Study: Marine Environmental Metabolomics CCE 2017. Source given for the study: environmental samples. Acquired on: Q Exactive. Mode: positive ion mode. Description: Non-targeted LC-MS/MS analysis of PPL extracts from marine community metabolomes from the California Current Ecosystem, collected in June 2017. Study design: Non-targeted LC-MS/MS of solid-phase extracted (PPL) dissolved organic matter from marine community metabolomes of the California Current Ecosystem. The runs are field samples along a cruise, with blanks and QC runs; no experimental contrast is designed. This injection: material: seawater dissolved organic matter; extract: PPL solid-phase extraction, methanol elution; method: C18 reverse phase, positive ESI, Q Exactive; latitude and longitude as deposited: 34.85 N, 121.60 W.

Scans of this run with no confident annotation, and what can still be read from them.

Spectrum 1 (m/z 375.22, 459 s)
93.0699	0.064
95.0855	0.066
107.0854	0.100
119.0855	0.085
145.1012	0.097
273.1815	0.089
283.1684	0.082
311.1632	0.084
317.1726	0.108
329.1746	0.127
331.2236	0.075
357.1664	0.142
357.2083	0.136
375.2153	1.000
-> Fragments with one fitting formula: 119.0855 C9H11+, 107.0854 C8H11+, 95.0855 C7H11+, 93.0699 C7H9+.

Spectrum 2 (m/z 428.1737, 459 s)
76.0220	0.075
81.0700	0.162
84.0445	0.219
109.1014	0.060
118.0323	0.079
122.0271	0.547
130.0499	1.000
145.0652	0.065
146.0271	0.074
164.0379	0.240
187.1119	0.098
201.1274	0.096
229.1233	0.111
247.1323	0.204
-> Fragments with one fitting formula: 130.0499 C5H8NO3+, 109.1014 C8H13+, 84.0445 C4H6NO+, 81.0700 C6H9+. Often a marker: 84.0445 (glutamate or glutamine fragment); isomers are possible.

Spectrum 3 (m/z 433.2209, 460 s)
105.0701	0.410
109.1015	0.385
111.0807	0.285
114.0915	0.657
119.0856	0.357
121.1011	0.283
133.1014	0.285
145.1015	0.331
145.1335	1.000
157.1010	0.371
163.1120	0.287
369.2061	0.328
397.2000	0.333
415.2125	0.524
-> Fragments with one fitting formula: 163.1120 C11H15O+, 145.1335 C7H17N2O+, 121.1011 C9H13+, 119.0856 C9H11+, 114.0915 C6H12NO+, 111.0807 C7H11O+, 109.1015 C8H13+, 105.0701 C8H9+.

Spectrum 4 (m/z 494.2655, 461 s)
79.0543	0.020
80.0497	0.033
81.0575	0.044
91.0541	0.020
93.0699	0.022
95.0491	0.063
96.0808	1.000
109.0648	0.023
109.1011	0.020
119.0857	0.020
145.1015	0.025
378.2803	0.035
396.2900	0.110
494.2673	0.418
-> Fragments with one fitting formula: 96.0808 C6H10N+, 95.0491 C6H7O+.

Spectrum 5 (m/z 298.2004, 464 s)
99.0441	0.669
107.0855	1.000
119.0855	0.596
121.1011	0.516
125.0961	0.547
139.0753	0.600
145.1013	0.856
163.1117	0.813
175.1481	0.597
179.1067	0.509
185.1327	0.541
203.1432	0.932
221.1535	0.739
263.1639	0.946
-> Fragments with one fitting formula: 163.1117 C11H15O+, 125.0961 C8H13O+, 121.1011 C9H13+, 119.0855 C9H11+, 107.0855 C8H11+, 99.0441 C5H7O2+.

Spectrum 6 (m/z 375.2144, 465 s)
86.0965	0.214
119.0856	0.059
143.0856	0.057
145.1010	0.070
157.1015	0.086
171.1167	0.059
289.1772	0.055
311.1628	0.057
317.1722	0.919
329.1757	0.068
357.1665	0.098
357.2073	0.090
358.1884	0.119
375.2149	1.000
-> Fragments with one fitting formula: 171.1167 C13H15+, 143.0856 C11H11+, 119.0856 C9H11+, 86.0965 C5H12N+. Often a marker: 86.0965 (leucine or isoleucine immonium); isomers are possible.

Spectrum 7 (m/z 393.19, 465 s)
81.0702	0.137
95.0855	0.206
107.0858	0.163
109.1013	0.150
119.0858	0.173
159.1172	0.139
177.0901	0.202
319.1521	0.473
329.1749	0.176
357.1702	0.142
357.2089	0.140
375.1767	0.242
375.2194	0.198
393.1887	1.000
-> Fragments with one fitting formula: 159.1172 C12H15+, 119.0858 C9H11+, 109.1013 C8H13+, 107.0858 C8H11+, 95.0855 C7H11+, 81.0702 C6H9+.

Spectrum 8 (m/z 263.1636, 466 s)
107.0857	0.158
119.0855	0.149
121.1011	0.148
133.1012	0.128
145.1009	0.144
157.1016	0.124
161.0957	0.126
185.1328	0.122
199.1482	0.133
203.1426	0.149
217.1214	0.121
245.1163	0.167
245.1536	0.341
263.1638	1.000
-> Fragments with one fitting formula: 121.1011 C9H13+, 119.0855 C9H11+, 107.0857 C8H11+.

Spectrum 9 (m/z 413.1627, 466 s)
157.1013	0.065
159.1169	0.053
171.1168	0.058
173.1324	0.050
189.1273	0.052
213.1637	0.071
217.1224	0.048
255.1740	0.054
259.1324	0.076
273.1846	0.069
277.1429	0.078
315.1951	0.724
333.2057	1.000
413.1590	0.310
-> Fragments with one fitting formula: 171.1168 C13H15+, 159.1169 C12H15+.

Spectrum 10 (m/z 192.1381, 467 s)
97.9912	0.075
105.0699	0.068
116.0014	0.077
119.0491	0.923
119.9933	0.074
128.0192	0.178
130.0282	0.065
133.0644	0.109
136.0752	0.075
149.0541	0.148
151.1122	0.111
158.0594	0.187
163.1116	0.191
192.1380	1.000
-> Fragments with one fitting formula: 163.1116 C11H15O+, 151.1122 C10H15O+, 105.0699 C8H9+.

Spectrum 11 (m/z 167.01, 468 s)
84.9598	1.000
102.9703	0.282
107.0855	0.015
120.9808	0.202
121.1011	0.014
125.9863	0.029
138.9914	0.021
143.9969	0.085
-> Reads as calcium adduct ion (CaC3H8N2O2Na+). Estimated probability 0.86.

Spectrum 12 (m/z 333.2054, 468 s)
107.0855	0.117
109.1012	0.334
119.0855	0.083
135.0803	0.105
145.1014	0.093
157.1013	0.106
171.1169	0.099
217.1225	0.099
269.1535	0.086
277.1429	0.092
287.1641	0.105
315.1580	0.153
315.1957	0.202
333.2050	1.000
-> Fragments with one fitting formula: 171.1169 C13H15+, 135.0803 C9H11O+, 119.0855 C9H11+, 109.1012 C8H13+, 107.0855 C8H11+.

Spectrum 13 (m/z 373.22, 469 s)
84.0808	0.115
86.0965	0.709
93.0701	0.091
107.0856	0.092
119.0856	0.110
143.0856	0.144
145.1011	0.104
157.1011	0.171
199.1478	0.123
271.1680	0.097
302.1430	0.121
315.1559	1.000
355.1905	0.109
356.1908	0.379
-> Fragments with one fitting formula: 143.0856 C11H11+, 119.0856 C9H11+, 107.0856 C8H11+, 93.0701 C7H9+, 86.0965 C5H12N+, 84.0808 C5H10N+. Often a marker: 86.0965 (leucine or isoleucine immonium); isomers are possible.

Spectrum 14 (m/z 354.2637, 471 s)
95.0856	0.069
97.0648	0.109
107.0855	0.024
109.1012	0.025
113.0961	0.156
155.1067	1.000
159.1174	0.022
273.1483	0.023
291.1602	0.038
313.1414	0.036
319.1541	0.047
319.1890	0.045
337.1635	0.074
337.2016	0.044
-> Fragments with one fitting formula: 155.1067 C9H15O2+, 113.0961 C7H13O+, 97.0648 C6H9O+, 95.0856 C7H11+.

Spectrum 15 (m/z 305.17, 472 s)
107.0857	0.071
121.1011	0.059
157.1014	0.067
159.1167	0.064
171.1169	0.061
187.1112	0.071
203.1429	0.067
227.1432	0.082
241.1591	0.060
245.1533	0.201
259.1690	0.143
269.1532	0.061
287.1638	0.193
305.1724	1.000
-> Fragments with one fitting formula: 171.1169 C13H15+, 159.1167 C12H15+, 121.1011 C9H13+, 107.0857 C8H11+.

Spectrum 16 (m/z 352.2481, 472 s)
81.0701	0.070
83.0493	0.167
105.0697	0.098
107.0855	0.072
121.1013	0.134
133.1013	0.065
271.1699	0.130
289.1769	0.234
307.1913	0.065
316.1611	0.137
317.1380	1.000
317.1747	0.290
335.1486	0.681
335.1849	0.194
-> Fragments with one fitting formula: 121.1013 C9H13+, 107.0855 C8H11+, 105.0697 C8H9+, 83.0493 C5H7O+, 81.0701 C6H9+.

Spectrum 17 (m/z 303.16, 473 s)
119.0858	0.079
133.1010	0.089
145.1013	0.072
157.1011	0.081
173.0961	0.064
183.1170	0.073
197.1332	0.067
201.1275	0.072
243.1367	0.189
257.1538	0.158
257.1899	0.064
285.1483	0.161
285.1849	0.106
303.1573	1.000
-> Fragments with one fitting formula: 119.0858 C9H11+.

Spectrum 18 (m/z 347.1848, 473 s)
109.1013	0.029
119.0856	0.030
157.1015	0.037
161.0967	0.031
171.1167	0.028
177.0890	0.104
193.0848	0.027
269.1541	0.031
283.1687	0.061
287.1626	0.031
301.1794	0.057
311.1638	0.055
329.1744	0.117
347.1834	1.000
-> Fragments with one fitting formula: 171.1167 C13H15+, 119.0856 C9H11+, 109.1013 C8H13+.

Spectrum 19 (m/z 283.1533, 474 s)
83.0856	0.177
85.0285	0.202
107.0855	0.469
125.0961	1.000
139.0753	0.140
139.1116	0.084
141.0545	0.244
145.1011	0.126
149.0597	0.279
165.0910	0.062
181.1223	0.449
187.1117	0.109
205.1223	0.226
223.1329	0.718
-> Fragments with one fitting formula: 141.0545 C7H9O3+, 139.1116 C9H15O+, 125.0961 C8H13O+, 107.0855 C8H11+, 85.0285 C4H5O2+, 83.0856 C6H11+.

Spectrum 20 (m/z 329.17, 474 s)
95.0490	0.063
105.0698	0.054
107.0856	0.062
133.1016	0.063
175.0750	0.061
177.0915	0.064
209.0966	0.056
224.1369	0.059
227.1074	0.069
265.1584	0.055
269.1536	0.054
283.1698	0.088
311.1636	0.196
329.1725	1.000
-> Reads as calcium adduct ion (CaC15H31NO2S+). Estimated probability 0.52.

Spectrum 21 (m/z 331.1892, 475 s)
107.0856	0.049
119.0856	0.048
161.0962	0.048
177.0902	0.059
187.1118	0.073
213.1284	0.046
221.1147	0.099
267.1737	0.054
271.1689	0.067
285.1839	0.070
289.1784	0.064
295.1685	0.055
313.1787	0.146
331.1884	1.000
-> Fragments with one fitting formula: 119.0856 C9H11+, 107.0856 C8H11+.

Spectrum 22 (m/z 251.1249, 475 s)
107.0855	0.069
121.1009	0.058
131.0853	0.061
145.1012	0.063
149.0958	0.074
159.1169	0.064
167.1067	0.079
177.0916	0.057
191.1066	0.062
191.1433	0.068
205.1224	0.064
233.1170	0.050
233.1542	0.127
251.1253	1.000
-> Fragments with one fitting formula: 121.1009 C9H13+, 107.0855 C8H11+.

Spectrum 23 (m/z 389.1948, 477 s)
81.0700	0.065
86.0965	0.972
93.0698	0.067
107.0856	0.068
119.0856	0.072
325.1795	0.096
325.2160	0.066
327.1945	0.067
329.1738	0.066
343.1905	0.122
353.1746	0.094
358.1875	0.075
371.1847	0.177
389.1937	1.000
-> Fragments with one fitting formula: 119.0856 C9H11+, 107.0856 C8H11+, 93.0698 C7H9+, 86.0965 C5H12N+, 81.0700 C6H9+. Often a marker: 86.0965 (leucine or isoleucine immonium); isomers are possible.

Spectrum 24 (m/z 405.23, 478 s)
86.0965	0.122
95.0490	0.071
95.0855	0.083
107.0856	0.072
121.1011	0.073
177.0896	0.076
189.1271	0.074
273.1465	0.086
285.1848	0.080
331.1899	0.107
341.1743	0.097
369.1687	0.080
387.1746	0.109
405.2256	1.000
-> Fragments with one fitting formula: 121.1011 C9H13+, 107.0856 C8H11+, 95.0855 C7H11+, 95.0490 C6H7O+, 86.0965 C5H12N+. Often a marker: 86.0965 (leucine or isoleucine immonium); isomers are possible.

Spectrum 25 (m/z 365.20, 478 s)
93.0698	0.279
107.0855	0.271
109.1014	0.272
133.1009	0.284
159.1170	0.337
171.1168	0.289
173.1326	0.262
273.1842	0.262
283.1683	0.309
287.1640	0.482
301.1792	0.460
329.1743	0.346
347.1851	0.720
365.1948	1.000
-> Fragments with one fitting formula: 173.1326 C13H17+, 171.1168 C13H15+, 159.1170 C12H15+, 109.1014 C8H13+, 107.0855 C8H11+, 93.0698 C7H9+.

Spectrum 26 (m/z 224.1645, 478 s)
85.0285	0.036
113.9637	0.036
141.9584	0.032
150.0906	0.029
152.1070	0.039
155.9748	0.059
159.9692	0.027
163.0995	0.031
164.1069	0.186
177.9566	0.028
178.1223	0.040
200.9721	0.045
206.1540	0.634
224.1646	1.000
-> Fragments with one fitting formula: 164.1069 C10H14NO+, 152.1070 C9H14NO+, 85.0285 C4H5O2+.

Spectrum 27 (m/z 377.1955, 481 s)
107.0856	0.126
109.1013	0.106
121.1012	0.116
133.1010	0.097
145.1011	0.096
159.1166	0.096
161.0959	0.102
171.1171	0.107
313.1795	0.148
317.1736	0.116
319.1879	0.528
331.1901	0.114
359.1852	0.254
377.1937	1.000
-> Fragments with one fitting formula: 171.1171 C13H15+, 159.1166 C12H15+, 121.1012 C9H13+, 109.1013 C8H13+, 107.0856 C8H11+.

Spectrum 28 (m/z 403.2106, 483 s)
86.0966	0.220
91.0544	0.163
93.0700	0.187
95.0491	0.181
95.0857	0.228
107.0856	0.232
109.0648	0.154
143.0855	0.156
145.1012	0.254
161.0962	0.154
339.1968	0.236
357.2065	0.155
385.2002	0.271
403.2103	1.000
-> Fragments with one fitting formula: 143.0855 C11H11+, 109.0648 C7H9O+, 107.0856 C8H11+, 95.0857 C7H11+, 95.0491 C6H7O+, 93.0700 C7H9+, 91.0544 C7H7+, 86.0966 C5H12N+. Often a marker: 91.0544 (benzyl or tropylium), 86.0966 (leucine or isoleucine immonium); isomers are possible.

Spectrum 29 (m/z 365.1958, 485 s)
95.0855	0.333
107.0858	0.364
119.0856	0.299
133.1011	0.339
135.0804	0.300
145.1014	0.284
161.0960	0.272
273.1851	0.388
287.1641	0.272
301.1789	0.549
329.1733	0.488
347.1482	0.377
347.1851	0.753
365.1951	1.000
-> Fragments with one fitting formula: 135.0804 C9H11O+, 119.0856 C9H11+, 107.0858 C8H11+, 95.0855 C7H11+.
